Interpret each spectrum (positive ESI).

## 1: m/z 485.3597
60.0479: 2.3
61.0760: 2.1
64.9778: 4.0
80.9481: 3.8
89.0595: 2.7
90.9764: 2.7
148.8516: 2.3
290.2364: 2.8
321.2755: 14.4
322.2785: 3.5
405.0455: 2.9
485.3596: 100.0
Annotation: By mass alone: 89.0595 C4H9O2+, 61.0760 C2H9N2+. Often a marker: 89.0595 (polyethylene glycol unit); isomers are possible. Formula: undetermined. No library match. It comes off at 465 s.

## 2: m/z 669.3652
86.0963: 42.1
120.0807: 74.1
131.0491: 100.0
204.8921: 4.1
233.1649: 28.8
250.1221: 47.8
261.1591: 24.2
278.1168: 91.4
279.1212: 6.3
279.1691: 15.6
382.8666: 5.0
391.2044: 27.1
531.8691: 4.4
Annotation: By mass alone: 120.0807 C8H10N+, 86.0963 C5H12N+. Often a marker: 120.0807 (phenylalanine immonium), 86.0963 (leucine or isoleucine immonium); isomers are possible. Formula: undetermined. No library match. It comes off at 368 s.

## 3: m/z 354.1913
55.0547: 15.4 <C4H7+>
81.0700: 61.4 <C6H9+>
93.0701: 30.3 <C7H9+>
95.0856: 37.5 <C7H11+>
105.0699: 55.0 <C8H9+>
107.0856: 37.8 <C8H11+>
109.1011: 19.1 <C8H13+>
117.0700: 15.7 <C9H9+>
119.0856: 31.9 <C9H11+>
121.1009: 30.4 <C9H13+>
131.0855: 37.8 <C10H11+>
133.1014: 39.7 <C10H13+>
135.1169: 36.3 <C10H15+>
145.1010: 56.7 <C11H13+>
147.1168: 38.7 <C11H15+>
157.1016: 26.2 <C12H13+>
159.1169: 100.0 <C12H15+>
161.1326: 48.4 <C12H17+>
171.1166: 16.1 <C13H15+>
173.1323: 37.6 <C13H17+>
185.1329: 28.6 <C14H17+>
199.1480: 39.5 <C15H19+>
213.1644: 30.2 <C16H21+>
227.1792: 17.8 <C17H23+>
241.1954: 16.1
273.1849: 16.3
294.2415: 14.5
337.2519: 30.6
Annotation: Tentative composition C18H28NO6+. It comes off at 271 s.

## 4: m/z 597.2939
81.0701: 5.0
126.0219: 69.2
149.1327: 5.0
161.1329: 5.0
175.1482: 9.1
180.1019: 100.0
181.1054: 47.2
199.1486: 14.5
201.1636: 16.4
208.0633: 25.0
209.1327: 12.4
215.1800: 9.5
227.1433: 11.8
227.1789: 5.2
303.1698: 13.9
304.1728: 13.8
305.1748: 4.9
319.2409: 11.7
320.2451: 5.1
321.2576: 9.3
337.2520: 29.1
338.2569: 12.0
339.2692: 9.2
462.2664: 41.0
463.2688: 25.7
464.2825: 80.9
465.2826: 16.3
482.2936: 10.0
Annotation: By mass alone: 161.1329 C12H17+, 81.0701 C6H9+. Formula: undetermined. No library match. It comes off at 306 s.

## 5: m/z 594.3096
95.0854: 7.4 <C7H11+>
121.1012: 10.3 <C9H13+>
123.1165: 7.8 <C9H15+>
126.0220: 17.0 <C2H8NO3S+>
135.1166: 4.2 <C10H15+>
159.1171: 4.3 <C12H15+>
197.0807: 100.0 <C10H13O4+>
237.1127: 7.5 <C13H17O4+>
Annotation: Tentative composition C31H48NO8S+. It comes off at 369 s.

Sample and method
Species: Mus musculus
Instrument: Q Exactive
Preparation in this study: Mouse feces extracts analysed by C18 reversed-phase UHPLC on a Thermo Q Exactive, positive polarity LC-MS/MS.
Sample metadata: material: feces; medium: high-fat diet
Project: SEED - Fpr1
